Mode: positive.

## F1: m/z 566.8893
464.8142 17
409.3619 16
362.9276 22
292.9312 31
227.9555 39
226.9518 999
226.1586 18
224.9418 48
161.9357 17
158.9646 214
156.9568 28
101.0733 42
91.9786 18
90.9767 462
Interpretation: Likely inorganic or metal-containing ion. tR 22.9 min.

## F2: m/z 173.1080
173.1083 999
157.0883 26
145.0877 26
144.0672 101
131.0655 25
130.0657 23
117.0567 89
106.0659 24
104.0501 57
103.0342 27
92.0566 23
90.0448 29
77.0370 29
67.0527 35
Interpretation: Tentative composition C11H13N2+. tR 22.9 min.

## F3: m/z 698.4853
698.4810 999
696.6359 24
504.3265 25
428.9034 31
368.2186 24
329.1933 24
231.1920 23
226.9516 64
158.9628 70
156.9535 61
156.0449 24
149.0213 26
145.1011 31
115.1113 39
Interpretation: Fragments with one fitting formula: 145.1011 C11H13+. Formula: undetermined. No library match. tR 23.0 min.

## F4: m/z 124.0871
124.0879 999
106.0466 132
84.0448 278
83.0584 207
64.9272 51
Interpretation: Tentative composition C6H10N3+. tR 22.9 min.

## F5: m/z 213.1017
213.1033 988 C13H13N2O+ precursor
199.0818 117
198.0791 585 C12H10N2O+•
171.0878 87
170.0837 755 C11H10N2+•
169.0771 999 C11H9N2+ (C2H4O lost)
155.0618 176
144.0807 208 C10H10N+ (C3H3NO lost)
143.0613 119 C9H7N2+ (C4H6O lost)
142.0652 149 C10H8N+ (C3H5NO lost)
130.0408 91
128.1432 89
115.0569 94
90.0439 142
Interpretation: Ion C13H13N2O+, likely [M+H]+ of C13H12N2O; structure open. This scan alone may not settle the call. tR 23.0 min.
Possible structures for C13H12N2O [M+H]+ (probability): Harmine, COc1ccc2c(c1)[nH]c1c(C)nccc12 0.39; 6-Methoxyharman, COc1ccc2[nH]c3c(C)nccc3c2c1 0.08; 7-methoxy-1-methyl-2H-pyrido[3,4-b]indole, COc1ccc2c3cc[nH]c(C)c-3nc2c1 0.05; not listed 0.48

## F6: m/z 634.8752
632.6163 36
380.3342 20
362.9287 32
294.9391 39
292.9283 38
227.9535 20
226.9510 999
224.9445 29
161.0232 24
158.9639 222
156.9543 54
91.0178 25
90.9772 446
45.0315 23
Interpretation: Likely inorganic or metal-containing ion. tR 22.9 min.

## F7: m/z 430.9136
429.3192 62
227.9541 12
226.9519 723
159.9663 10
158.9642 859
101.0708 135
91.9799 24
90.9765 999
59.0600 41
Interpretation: Likely salt cluster ion: C6H6O12Na7+. tR 22.9 min.

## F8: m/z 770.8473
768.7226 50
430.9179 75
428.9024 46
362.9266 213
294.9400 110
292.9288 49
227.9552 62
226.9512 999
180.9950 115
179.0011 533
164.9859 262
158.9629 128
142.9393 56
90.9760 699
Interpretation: Likely salt cluster ion: C8H15O23P2Na10+. tR 23.0 min.

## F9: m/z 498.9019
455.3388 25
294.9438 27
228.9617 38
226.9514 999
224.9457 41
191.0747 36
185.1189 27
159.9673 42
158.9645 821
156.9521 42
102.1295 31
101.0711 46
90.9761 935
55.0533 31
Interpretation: Likely salt cluster ion: C7H3O10F6Na6+. tR 22.8 min.

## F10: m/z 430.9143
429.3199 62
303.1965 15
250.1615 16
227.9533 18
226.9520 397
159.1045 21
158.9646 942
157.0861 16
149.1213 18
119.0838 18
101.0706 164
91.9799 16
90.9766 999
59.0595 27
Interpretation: Likely salt cluster ion: C6H6O12Na7+. tR 22.9 min.

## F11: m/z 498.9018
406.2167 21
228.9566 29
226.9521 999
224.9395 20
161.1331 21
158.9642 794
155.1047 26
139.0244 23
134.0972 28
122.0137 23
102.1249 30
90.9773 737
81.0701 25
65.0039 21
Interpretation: Likely salt cluster ion: C7H3O10F6Na6+. tR 22.8 min.

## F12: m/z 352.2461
225.0727 60
216.9232 82
210.1103 76 C9H17NNaO3+
194.1151 641 C9H17NNaO2+
165.1128 239 C7H17O4+
158.9652 83
150.0891 166 C7H13NNaO+
108.0422 109 C4H7NNaO+
95.0300 72
94.0262 279 C3H5NNaO+
90.9769 315
81.0178 999 CH5O4+
80.9474 181
51.0223 66 C4H3+
Interpretation: Ion C18H35NNaO4+, likely [M+Na]+ of C18H35NO4; structure open. tR 23.0 min.
Possible structures for C18H35NO4 [M+Na]+ (probability): CCCCCCCCC1OOC(CCCCCCCC(N)=O)O1 (in silico) 0.19; not listed 0.81

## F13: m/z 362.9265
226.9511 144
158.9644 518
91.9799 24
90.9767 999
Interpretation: Likely salt cluster ion: C5H5O10Na6+. tR 23.0 min.

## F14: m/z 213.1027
213.1015 999 C13H13N2O+ precursor
199.0797 49
198.0788 355 C12H10N2O+•
183.0963 43
179.0648 43
170.0845 311 C11H10N2+•
169.0764 575 C11H9N2+ (C2H4O lost)
155.0596 73 C10H7N2+ (C3H6O lost)
153.0427 54
144.0806 114 C10H10N+ (C3H3NO lost)
132.0644 65
128.0485 40
101.0379 45 C8H5+
79.0539 43 C6H7+
Interpretation: [M+H]+ of C13H12N2O, probably Harmine, COc1ccc2c(c1)[nH]c1c(C)nccc12. tR 23.0 min.
Possible structures for C13H12N2O [M+H]+ (probability): Harmine, COc1ccc2c(c1)[nH]c1c(C)nccc12 0.85; not listed 0.15

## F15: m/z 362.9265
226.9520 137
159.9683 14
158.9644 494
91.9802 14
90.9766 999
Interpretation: Likely salt cluster ion: C5H5O10Na6+. tR 23.0 min.

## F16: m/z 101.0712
101.0712 16 C4H9N2O+ precursor
74.0960 139
72.0790 22
60.0443 43 C2H6NO+ (C2H3N lost)
59.0600 999 C2H7N2+ (C2H2O lost)
58.0649 134 C3H8N+ (HNCO lost)
46.0634 22
Interpretation: Ion C4H9N2O+, likely [M+H]+ of C4H8N2O; structure open. tR 22.9 min.
Possible structures for C4H8N2O [M+H]+ (probability): N-(1-aminoethylidene)acetamide, CC(=O)N=C(C)N 0.20; N-(methyliminomethyl)acetamide, CN=CNC(C)=O 0.05; not listed 0.75

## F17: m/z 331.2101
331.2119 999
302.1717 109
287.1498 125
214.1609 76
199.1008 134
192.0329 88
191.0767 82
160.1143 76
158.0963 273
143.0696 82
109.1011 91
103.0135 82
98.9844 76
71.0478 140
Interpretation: Fragments with one fitting formula: 109.1011 C8H13+. Formula: undetermined. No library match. tR 22.9 min.

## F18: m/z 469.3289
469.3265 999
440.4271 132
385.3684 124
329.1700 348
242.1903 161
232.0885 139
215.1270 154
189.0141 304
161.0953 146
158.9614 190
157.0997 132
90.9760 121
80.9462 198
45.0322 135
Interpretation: Tentative composition C28H46NaO4+. tR 23.0 min.

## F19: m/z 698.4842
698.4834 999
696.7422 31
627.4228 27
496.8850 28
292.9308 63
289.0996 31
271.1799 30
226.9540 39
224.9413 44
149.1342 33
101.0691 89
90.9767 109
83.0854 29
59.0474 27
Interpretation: Fragments with one fitting formula: 83.0854 C6H11+. Formula: undetermined. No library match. tR 23.0 min.

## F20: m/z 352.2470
216.9228 78
210.1160 82
194.1150 545 C9H17NNaO2+
192.1024 103
179.1066 94 C11H15O2+
165.1132 267 C7H17O4+
150.0878 135
136.0730 97 C6H11NNaO+
123.0653 78 C4H11O4+
109.0485 111
94.0258 210 C3H5NNaO+
90.9770 222
81.0176 999 CH5O4+
80.9472 147
Interpretation: Ion C18H35NNaO4+, likely [M+Na]+ of C18H35NO4; structure open. tR 23.0 min.
Possible structures for C18H35NO4 [M+Na]+ (probability): CCCCCCCCC1OOC(CCCCCCCC(N)=O)O1 (in silico) 0.19; not listed 0.81

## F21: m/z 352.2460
271.0988 59
210.1090 166
195.1197 74
194.1161 404 C9H17NNaO2+
165.1125 195 C7H17O4+
151.0911 67
150.0894 139 C7H13NNaO+
145.1012 52 C11H13+
137.0806 58 C5H13O4+
122.0583 74 C5H9NNaO+
94.0268 266 C3H5NNaO+
90.9765 278
81.0178 999 CH5O4+
80.9487 102
Interpretation: Ion C18H35NNaO4+, likely [M+Na]+ of C18H35NO4; structure open. tR 23.0 min.
Possible structures for C18H35NO4 [M+Na]+ (probability): CCCCCCCCC1OOC(CCCCCCCC(N)=O)O1 (in silico) 0.19; not listed 0.81

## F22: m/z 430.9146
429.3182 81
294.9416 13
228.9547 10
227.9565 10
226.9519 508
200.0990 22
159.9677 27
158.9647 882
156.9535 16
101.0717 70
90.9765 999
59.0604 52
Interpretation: Likely salt cluster ion: C6H6O12Na7+. tR 22.9 min.

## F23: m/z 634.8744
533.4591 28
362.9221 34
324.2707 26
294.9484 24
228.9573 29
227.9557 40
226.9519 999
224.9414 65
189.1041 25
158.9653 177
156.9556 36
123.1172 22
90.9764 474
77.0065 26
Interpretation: Likely inorganic or metal-containing ion. tR 22.9 min.

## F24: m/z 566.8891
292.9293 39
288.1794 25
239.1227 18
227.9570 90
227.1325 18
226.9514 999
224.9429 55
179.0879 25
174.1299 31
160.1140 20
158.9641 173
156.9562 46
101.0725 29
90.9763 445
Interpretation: Likely inorganic or metal-containing ion. tR 22.9 min.

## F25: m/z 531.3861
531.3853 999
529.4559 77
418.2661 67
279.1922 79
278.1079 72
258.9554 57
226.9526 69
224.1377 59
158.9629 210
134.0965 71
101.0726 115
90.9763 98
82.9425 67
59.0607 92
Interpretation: Fragments with one fitting formula: 134.0965 C9H12N+, 59.0607 C2H7N2+. Formula: undetermined. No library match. tR 22.9 min.

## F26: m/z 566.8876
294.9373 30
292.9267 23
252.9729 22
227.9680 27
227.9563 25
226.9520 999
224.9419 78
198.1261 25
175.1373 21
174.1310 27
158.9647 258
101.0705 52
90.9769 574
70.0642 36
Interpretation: Likely inorganic or metal-containing ion. tR 22.9 min.

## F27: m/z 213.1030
213.1035 999 C13H13N2O+ precursor
198.0782 322 C12H10N2O+•
170.0842 515 C11H10N2+•
169.0761 468 C11H9N2+ (C2H4O lost)
168.0675 86 C11H8N2+•
159.1123 53
155.0605 153 C10H7N2+ (C3H6O lost)
153.0462 44
130.0589 68
118.0641 65
115.0529 100
111.0344 64
100.0980 72
93.0550 47
Interpretation: [M+H]+ of C13H12N2O, probably Harmine, COc1ccc2c(c1)[nH]c1c(C)nccc12. tR 23.0 min.
Possible structures for C13H12N2O [M+H]+ (probability): Harmine, COc1ccc2c(c1)[nH]c1c(C)nccc12 0.84; not listed 0.16

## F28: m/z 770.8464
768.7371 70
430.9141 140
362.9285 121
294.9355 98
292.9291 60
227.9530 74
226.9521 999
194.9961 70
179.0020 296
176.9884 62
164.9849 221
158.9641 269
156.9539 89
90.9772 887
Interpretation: Likely salt cluster ion: C8H15O23P2Na10+. tR 23.0 min.

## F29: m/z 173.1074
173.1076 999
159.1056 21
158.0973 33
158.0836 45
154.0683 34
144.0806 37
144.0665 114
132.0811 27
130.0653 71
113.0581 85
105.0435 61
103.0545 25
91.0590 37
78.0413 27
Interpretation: Composition C11H13N2+; not identified further. tR 23.0 min.

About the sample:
Sample origin: Pseudomonas aeruginosa
Acquired on: timsTOF Pro
Study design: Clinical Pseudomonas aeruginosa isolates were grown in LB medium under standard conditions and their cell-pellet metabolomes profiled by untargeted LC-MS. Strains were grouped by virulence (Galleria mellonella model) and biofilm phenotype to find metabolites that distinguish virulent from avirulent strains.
Run details: strain: isolate F1959; medium: LB medium; extract: methanol; time: grown to OD600 about 2; method: reversed-phase C18 LC-MS, ESI positive, timsTOF Pro; material: bacterial cell pellet
Title: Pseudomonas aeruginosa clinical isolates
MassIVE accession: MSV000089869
